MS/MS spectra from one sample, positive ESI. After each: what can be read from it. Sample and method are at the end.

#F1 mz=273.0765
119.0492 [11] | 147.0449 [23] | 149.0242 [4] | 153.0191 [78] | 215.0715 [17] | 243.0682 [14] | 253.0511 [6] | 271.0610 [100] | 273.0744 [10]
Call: Likely formula C15H12O5 ([M+H]+, ion C15H13O5+). Estimated probability 0.98. RT 4.8 min.
Peak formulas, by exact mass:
- 119.0492 = C8H7O+
- 147.0449 = C9H7O2+
- 149.0242 = C8H5O3+
- 153.0191 = C7H5O4+
- 215.0715 = C13H11O3+ loss of C2H2O2
- 273.0744 = C15H13O5+ precursor

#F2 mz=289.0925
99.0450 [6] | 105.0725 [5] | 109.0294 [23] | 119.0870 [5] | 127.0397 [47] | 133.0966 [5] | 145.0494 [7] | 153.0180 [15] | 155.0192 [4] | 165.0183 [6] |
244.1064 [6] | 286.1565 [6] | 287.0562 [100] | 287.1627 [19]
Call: Neutral losses: C6H10O5 to 127.0397, C6H12O6 to 109.0294. Small ions: 127.0397 C6H7O3+, 109.0294 C6H5O2+, 99.0450 C5H7O2+. RT 5.0 min.

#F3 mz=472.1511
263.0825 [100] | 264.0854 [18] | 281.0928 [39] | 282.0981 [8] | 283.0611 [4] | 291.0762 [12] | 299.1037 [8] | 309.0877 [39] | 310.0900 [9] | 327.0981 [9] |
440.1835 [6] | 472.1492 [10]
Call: Likely formula C26H21N3O6 ([M+H]+, ion C26H22N3O6+). Estimated probability 0.89. RT 5.3 min.
Ranked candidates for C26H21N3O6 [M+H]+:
- O=C(NC(Cc1ccc(O)cc1)C(=O)O)c1cc2c([nH]c3ccccc32)c(-c2ccc(CO)o2)n1 (in silico) 0.21
- other 0.79
Peak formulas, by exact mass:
- 263.0825 = C16H11N2O2+
- 281.0928 = C16H13N2O3+
- 283.0611 = C16H11O5+
- 291.0762 = C14H13NO6+•
- 299.1037 = C16H15N2O4+
- 309.0877 = C17H13N2O4+
- 327.0981 = C17H15N2O5+
- 472.1492 = C26H22N3O6+ precursor

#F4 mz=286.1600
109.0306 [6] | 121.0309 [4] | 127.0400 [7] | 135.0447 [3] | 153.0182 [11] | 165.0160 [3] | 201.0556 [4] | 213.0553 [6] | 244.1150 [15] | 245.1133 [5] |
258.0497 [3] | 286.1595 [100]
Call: Ion formula probably C21H20N+. A better scan would help confirm this. RT 5.0 min.

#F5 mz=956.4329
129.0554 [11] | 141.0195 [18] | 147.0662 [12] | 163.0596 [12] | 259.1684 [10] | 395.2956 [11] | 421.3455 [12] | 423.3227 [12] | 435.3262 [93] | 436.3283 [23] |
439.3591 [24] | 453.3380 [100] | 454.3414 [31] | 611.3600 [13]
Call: Small ions: 141.0195 C6H5O4+, 129.0554 C6H9O3+. RT 5.6 min.

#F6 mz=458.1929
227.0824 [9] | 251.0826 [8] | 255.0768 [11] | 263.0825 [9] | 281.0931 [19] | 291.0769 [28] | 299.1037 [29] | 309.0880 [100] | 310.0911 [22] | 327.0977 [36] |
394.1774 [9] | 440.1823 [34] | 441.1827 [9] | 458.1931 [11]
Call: Likely formula C23H27N3O7 ([M+H]+, ion C23H28N3O7+). A better scan would help confirm this. Estimated probability 0.89. RT 5.2 min.
Peak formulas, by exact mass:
- 227.0824 = C13H11N2O2+
- 251.0826 = C15H11N2O2+
- 255.0768 = C14H11N2O3+
- 263.0825 = C16H11N2O2+
- 281.0931 = C16H13N2O3+
- 299.1037 = C16H15N2O4+
- 309.0880 = C17H13N2O4+
- 327.0977 = C17H15N2O5+
- 394.1774 = C22H24N3O4+ loss of CH2O2 + H2O
- 440.1823 = C23H26N3O6+ loss of H2O
- 458.1931 = C23H28N3O7+ precursor

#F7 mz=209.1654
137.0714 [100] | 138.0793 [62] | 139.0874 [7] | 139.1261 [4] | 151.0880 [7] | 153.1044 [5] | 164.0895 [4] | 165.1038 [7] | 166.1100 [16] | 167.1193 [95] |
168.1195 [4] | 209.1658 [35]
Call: [M+H]+ of C12H20N2O; a weak lead is Deoxyaspergillic acid, CCC(C)c1cnc(CC(C)C)c(=O)[nH]1 or something close to it. Likely class: Diazines. Estimated probability 0.50. RT 5.0 min.
Ranked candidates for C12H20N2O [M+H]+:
- Deoxyaspergillic acid, CCC(C)c1cnc(CC(C)C)c(=O)[nH]1 0.41
- 5-sec-Butyl-2-isopropyl-3-methoxypyrazine, CCC(C)c1cnc(C(C)C)c(OC)n1 0.11
- 5-Isobutyl-2-isopropyl-3-methoxypyrazine, COc1nc(CC(C)C)cnc1C(C)C 0.10
- 3,6-Di-sec-butyl-2(1H)-pyrazinone, CCC(C)c1cnc(C(C)CC)c(=O)[nH]1 0.05
- other 0.33
Peak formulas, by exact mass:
- 137.0714 = C7H9N2O+ loss of C5H12
- 138.0793 = C7H10N2O+•
- 139.0874 = C7H11N2O+ loss of C5H10
- 151.0880 = C8H11N2O+ loss of C4H10
- 165.1038 = C9H13N2O+ loss of C3H8
- 166.1100 = C9H14N2O+•
- 167.1193 = C9H15N2O+ loss of C3H6
- 209.1658 = C12H21N2O+ precursor

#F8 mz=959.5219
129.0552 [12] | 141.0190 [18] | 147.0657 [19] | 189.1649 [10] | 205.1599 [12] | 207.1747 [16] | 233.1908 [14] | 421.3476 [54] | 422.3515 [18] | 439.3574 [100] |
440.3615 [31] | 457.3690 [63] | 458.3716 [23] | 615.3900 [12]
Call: [M+H]+ of C48H78O19; a weak lead is CC1OC(OC2C(OC3C(OC4CCC5(C)C(CCC6(C)C5CC=C5C7CC(C)(CO)CC(O)C7(C)CCC56C)C4(C)CO)OC(C(=O)O)C(O)C3O)OC(CO)C(O)C2O)C(O)C(O)C1O or something close to it. Estimated probability 0.53. RT 5.0 min.
Ranked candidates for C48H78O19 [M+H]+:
- CC1OC(OC2C(OC3C(OC4CCC5(C)C(CCC6(C)C5CC=C5C7CC(C)(CO)CC(O)C7(C)CCC56C)C4(C)CO)OC(C(=O)O)C(O)C3O)OC(CO)C(O)C2O)C(O)C(O)C1O 0.26
- soyasaponin A3, CC1OC(OC2C(OC3C(OC4CCC5(C)C(CCC6(C)C5CC=C5C7CC(C)(C)C(O)C(O)C7(C)CCC56C)C4(C)CO)OC(C(=O)O)C(O)C3O)OC(CO)C(O)C2O)C(O)C(O)C1O 0.11
- CC1OC(OC2C(OC3C(OC4CCC5(C)C(CCC6(C)C5CC=C5C7CC(C)(CO)C(C)C(O)C7(C)CCC56C)C4CO)OC(C(=O)O)C(O)C3O)OC(CO)C(O)C2O)C(O)C(O)C1O 0.05
- other 0.58
Peak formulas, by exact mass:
- 129.0552 = C6H9O3+
- 141.0190 = C6H5O4+
- 147.0657 = C6H11O4+
- 189.1649 = C14H21+
- 205.1599 = C14H21O+
- 207.1747 = C14H23O+
- 233.1908 = C16H25O+
- 421.3476 = C30H45O+
- 439.3574 = C30H47O2+
- 457.3690 = C30H49O3+
- 615.3900 = C36H55O8+

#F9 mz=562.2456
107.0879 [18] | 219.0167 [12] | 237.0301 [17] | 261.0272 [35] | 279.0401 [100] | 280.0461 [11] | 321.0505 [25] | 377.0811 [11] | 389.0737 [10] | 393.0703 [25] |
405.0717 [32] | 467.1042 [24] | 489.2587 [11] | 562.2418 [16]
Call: No annotation. RT 5.0 min.

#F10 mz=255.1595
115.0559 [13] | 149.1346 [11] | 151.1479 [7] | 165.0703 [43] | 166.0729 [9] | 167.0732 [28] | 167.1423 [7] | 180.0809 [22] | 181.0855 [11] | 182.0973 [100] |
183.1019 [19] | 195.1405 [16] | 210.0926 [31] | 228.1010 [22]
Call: Ion formula probably C14H23O4+. Another ion of the same compound would help confirm this. Some main peaks are unassigned, so the spectrum may be mixed. RT 5.5 min.

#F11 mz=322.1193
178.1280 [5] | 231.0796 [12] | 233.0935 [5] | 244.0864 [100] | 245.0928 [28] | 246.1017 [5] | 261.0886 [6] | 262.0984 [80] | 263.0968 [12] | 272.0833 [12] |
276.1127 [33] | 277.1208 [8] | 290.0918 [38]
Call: Likely formula C18H15N3O3 ([M+H]+, ion C18H16N3O3+). RT 5.2 min.

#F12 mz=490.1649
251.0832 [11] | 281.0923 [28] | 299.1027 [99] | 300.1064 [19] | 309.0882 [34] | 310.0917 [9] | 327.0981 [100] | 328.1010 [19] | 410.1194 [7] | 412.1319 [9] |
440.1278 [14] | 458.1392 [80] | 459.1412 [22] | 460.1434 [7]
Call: Neutral losses: CH4O to 458.1392. Candidate ion formulas, none certain: C23H28N3O7S+, score 0.09. RT 5.1 min.

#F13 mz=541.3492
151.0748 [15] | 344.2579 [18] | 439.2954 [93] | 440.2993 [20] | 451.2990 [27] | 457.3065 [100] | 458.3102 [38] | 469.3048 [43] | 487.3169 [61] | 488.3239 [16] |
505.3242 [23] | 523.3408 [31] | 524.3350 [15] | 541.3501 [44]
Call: Likely formula C28H48N2O8 ([M+H]+, ion C28H49N2O8+). Estimated probability 0.74. RT 5.3 min.
Peak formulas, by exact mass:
- 451.2990 = C28H39N2O3+ loss of H10O5
- 457.3065 = C27H41N2O4+ loss of CH8O4
- 469.3048 = C25H43NO7+•
- 487.3169 = C28H43N2O5+ loss of 3 H2O
- 488.3239 = C25H46NO8+ loss of C3H3N
- 523.3408 = C28H47N2O7+ loss of H2O
- 541.3501 = C28H49N2O8+ precursor

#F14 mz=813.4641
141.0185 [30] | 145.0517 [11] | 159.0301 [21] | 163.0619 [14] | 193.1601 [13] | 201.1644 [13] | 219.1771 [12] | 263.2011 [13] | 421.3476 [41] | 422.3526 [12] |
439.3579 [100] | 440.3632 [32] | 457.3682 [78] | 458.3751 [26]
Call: [M+H]+ of C42H68O15; a weak lead is Kudzusaponin SA1, CC1(C)CC2C3=CCC4C5(C)CCC(OC6OC(C(=O)O)C(O)C(O)C6OC6OC(CO)C(O)C(O)C6O)C(C)(CO)C5CCC4(C)C3(C)CCC2(C)C(O)C1O or something close to it. Estimated probability 0.52. RT 5.6 min.
Ranked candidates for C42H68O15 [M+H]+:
- Kudzusaponin SA1, CC1(C)CC2C3=CCC4C5(C)CCC(OC6OC(C(=O)O)C(O)C(O)C6OC6OC(CO)C(O)C(O)C6O)C(C)(CO)C5CCC4(C)C3(C)CCC2(C)C(O)C1O 0.35
- CC1(CO)CCC2(CO)C(O)CC3(C)C(=CCC4C5(C)CCC(OC6OC(C(=O)O)C(O)C(OC7OC(CO)C(O)C(O)C7O)C6O)C(C)(C)C5CCC43C)C2C1 0.04
- CC1(CO)CC(O)C2(C)CCC3(C)C(=CCC4C5(C)CCC(OC6OC(C(=O)O)C(O)C(O)C6OC6OC(CO)C(O)C(O)C6O)C(C)(CO)C5CCC43C)C2C1 0.04
- other 0.57
Peak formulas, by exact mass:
- 141.0185 = C6H5O4+
- 159.0301 = C6H7O5+
- 193.1601 = C13H21O+
- 201.1644 = C15H21+
- 263.2011 = C17H27O2+
- 421.3476 = C30H45O+
- 439.3579 = C30H47O2+
- 457.3682 = C30H49O3+

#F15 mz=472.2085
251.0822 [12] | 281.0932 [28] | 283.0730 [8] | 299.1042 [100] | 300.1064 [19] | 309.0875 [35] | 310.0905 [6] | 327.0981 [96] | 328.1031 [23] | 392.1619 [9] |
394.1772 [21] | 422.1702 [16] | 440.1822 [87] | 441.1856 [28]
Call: Likely formula C24H29N3O7 ([M+H]+, ion C24H30N3O7+). Estimated probability 0.89. RT 5.5 min.
Peak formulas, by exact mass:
- 251.0822 = C15H11N2O2+
- 281.0932 = C16H13N2O3+
- 283.0730 = C15H11N2O4+
- 299.1042 = C16H15N2O4+
- 309.0875 = C17H13N2O4+
- 327.0981 = C17H15N2O5+
- 392.1619 = C22H22N3O4+ loss of C2H8O3
- 394.1772 = C22H24N3O4+ loss of C2H6O3
- 440.1822 = C23H26N3O6+ loss of CH4O

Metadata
Source given for the study: food fermentation metagenome
Instrument: maXis
Preparation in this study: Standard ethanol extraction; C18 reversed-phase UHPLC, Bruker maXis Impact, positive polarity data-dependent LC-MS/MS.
Extract: ethanol
Food description: 5 Fermented soybean chili paste back
Dose: 10 uL injection
Method: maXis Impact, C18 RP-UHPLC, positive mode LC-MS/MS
Material: Soybean_derived_products
Dataset: GFOP - Food - Plate4 fermented
Accession: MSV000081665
